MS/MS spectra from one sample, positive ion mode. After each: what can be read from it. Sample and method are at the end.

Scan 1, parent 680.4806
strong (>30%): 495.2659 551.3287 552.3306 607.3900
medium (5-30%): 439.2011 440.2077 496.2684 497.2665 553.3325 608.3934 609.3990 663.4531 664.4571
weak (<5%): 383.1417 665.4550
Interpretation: Neutral losses: NH3 to 663.4531. Fragment formulas: 663.4531 C42H64O4P+, 607.3900 C38H56O4P+, 551.3287 C34H48O4P+, 495.2659 C30H40O4P+, 439.2011 C26H32O4P+. Likely Tris(2,4-di-tert-butylphenyl)phosphate, CC(C)(C)c1ccc(OP(=O)(Oc2ccc(C(C)(C)C)cc2C(C)(C)C)Oc2ccc(C(C)(C)C)cc2C(C)(C)C)c(C(C)(C)C)c1 (C42H63O4P, [M+NH4]+). Class: Organic phosphoric acids and derivatives. Observed at 9.9 min.
Structure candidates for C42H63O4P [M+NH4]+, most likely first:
- Tris(2,4-di-tert-butylphenyl)phosphate, CC(C)(C)c1ccc(OP(=O)(Oc2ccc(C(C)(C)C)cc2C(C)(C)C)Oc2ccc(C(C)(C)C)cc2C(C)(C)C)c(C(C)(C)C)c1: 80%
- something else: 20%

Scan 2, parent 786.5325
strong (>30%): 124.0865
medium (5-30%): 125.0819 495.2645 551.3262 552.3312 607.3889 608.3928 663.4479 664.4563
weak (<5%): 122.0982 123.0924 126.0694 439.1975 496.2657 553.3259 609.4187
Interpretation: Fragments with one fitting formula: 125.0819 C5H9N4+, 124.0865 C6H10N3+. No confident formula. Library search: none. Observed at 9.9 min.

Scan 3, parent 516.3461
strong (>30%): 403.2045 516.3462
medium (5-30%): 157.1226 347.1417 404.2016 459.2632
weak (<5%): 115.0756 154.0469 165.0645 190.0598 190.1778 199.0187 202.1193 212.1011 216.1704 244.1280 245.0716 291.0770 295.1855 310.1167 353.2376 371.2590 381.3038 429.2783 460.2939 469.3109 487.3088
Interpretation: Fragments with one fitting formula: 157.1226 C9H17O2+, 115.0756 C6H11O2+. No confident formula. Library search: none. Observed at 10.0 min.

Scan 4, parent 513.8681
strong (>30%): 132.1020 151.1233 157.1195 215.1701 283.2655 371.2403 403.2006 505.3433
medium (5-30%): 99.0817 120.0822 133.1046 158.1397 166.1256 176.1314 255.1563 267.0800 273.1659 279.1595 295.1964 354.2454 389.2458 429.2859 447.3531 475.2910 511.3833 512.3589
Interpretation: Fragments with one fitting formula: 158.1397 C6H16N5+, 151.1233 C9H15N2+, 132.1020 C6H14NO2+. No confident formula. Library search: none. Observed at 10.0 min.

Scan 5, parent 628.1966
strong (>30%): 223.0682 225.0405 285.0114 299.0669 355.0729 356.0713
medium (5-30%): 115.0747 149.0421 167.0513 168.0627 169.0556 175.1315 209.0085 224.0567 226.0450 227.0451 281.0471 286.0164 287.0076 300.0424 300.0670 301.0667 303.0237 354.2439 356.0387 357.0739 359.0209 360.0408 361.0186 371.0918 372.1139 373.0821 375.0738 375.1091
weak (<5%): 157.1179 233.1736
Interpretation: Reads as siloxane background ion. A better scan would help confirm this. Observed at 10.1 min.

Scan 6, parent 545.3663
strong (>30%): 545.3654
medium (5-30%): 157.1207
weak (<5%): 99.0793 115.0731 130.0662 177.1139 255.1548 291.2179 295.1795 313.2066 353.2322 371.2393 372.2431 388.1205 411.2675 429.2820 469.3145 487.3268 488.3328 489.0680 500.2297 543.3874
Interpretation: Tentative composition C27H54NaO9+. This ion alone may not settle the call. Observed at 10.2 min.

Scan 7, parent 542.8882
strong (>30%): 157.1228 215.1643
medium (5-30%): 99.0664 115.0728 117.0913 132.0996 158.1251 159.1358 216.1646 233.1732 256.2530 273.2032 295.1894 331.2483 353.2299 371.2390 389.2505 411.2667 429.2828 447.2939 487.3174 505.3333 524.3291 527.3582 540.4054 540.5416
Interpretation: Fragments with one fitting formula: 157.1228 C9H17O2+, 117.0913 C6H13O2+, 99.0664 C3H7N4+. No confident formula. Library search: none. Observed at 10.2 min.

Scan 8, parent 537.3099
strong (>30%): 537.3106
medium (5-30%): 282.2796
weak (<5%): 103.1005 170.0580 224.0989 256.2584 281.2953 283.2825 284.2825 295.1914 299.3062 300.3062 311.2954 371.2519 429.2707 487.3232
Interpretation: Tentative composition C31H47NaO4P+. This ion alone may not settle the call. Observed at 10.3 min.

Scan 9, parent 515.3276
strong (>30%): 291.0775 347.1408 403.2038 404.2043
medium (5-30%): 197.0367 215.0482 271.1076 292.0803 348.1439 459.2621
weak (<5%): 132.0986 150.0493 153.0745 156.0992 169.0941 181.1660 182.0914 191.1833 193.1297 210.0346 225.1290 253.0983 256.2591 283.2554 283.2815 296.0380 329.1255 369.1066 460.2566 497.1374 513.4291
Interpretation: Fragment formulas: 403.2038 C23H32O4P+, 347.1408 C19H24O4P+, 291.0775 C15H16O4P+, 197.0367 C9H10O3P+. C31H48O4P+; most likely C31H47O4P as [M+H]+. No structure assigned. Observed at 10.3 min.
Structure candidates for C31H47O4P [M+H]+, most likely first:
- CC(=O)CP(=O)(Oc1ccc(C(C)(C)C)cc1C(C)(C)C)Oc1ccc(C(C)(C)C)cc1C(C)(C)C (in silico): 6%
- CC(C)(C)c1cc2c(c(C(C)(C)C)c1)OP(=O)(O)Oc1c(cc(C(C)(C)C)cc1C(C)(C)C)CCC2: 6%
- something else: 88%

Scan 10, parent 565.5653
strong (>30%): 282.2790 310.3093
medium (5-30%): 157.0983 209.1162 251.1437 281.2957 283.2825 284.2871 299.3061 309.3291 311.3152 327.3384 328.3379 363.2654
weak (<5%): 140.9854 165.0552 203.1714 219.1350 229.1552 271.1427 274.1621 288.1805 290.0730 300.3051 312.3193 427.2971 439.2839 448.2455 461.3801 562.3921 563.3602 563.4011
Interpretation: Likely N-[2-(hexadecanoylamino)ethyl]octadecanamide, CCCCCCCCCCCCCCCCCC(=O)NCCNC(=O)CCCCCCCCCCCCCCC or a close isomer (C36H72N2O2, [M+H]+). Class: Fatty Acyls. A better scan would help confirm this. Observed at 10.3 min.
Structure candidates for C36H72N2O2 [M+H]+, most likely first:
- N-[2-(hexadecanoylamino)ethyl]octadecanamide, CCCCCCCCCCCCCCCCCC(=O)NCCNC(=O)CCCCCCCCCCCCCCC: 74%
- something else: 26%

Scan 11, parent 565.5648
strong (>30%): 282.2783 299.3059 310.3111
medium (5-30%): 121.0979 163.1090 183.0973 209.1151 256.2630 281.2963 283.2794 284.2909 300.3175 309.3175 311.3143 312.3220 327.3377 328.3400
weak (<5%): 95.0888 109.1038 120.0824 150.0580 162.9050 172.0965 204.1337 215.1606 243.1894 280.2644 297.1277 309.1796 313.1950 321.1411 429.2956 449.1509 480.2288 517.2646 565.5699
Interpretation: Fragment formulas: 310.3111 C20H40NO+, 299.3059 C18H39N2O+, 282.2783 C18H36NO+. Tentatively N-[2-(hexadecanoylamino)ethyl]octadecanamide, CCCCCCCCCCCCCCCCCC(=O)NCCNC(=O)CCCCCCCCCCCCCCC or a related isomer (C36H72N2O2, [M+H]+). Class: Fatty Acyls. Observed at 10.4 min.
Structure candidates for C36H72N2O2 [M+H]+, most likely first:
- N-[2-(hexadecanoylamino)ethyl]octadecanamide, CCCCCCCCCCCCCCCCCC(=O)NCCNC(=O)CCCCCCCCCCCCCCC: 45%
- something else: 55%

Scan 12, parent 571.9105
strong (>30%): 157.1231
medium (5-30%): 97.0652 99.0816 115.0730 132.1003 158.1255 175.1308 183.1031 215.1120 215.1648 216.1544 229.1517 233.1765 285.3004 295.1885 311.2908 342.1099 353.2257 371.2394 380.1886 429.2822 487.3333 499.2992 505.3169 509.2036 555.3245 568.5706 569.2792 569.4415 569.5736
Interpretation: Fragments with one fitting formula: 157.1231 C9H17O2+, 97.0652 C6H9O+. No confident formula. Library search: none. Observed at 10.4 min.

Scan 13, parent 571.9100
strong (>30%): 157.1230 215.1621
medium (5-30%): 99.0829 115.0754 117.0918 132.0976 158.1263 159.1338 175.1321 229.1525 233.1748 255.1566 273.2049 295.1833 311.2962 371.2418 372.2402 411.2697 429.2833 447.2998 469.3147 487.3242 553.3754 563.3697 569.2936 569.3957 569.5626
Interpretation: Fragments with one fitting formula: 157.1230 C9H17O2+, 117.0918 C6H13O2+, 115.0754 C6H11O2+. No confident formula. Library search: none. Observed at 10.4 min.

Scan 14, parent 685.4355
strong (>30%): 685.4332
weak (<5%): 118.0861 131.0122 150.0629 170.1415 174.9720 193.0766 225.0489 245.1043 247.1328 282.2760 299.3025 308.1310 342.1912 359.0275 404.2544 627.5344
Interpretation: The ion is C42H63NaO4P+. This ion alone may not settle the call. Observed at 10.4 min.

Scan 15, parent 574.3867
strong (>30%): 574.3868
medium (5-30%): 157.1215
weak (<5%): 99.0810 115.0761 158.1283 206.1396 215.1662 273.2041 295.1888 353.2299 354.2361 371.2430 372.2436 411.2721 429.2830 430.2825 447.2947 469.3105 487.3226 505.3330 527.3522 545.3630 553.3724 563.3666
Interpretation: Fragments with one fitting formula: 158.1283 C7H16N3O+, 115.0761 C6H11O2+, 99.0810 C6H11O+. No confident formula. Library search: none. Observed at 10.4 min.

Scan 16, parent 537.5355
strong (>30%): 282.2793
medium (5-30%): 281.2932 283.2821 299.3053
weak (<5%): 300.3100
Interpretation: Peaks explained: 299.3053 C18H39N2O+, 282.2793 C18H36NO+. Tentatively N-[2-(hexadecanoylamino)ethyl]hexadecanamide, CCCCCCCCCCCCCCCC(=O)NCCNC(=O)CCCCCCCCCCCCCCC or a related isomer (C34H68N2O2, [M+H]+). Class: Fatty Acyls. Observed at 10.5 min.
Structure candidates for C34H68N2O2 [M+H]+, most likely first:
- N-[2-(hexadecanoylamino)ethyl]hexadecanamide, CCCCCCCCCCCCCCCC(=O)NCCNC(=O)CCCCCCCCCCCCCCC: 68%
- something else: 32%

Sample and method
Organism: Staphylococcus aureus
MS platform: maXis
Study design: Monocultures and cocultures of the skin bacteria Cutibacterium acnes and Staphylococcus aureus were grown anaerobically in BHI medium with XAD16 resin. The study asks how coculture changes the secreted metabolite profile compared with monocultures and medium controls.
Sample: material: culture XAD16 extract; method: C18 reversed phase, maXis Q-TOF, ESI positive; medium: BHI with XAD16; extract: methanol-water (4:1); strain: JE2; setting: anaerobic; treatment: monoculture
Data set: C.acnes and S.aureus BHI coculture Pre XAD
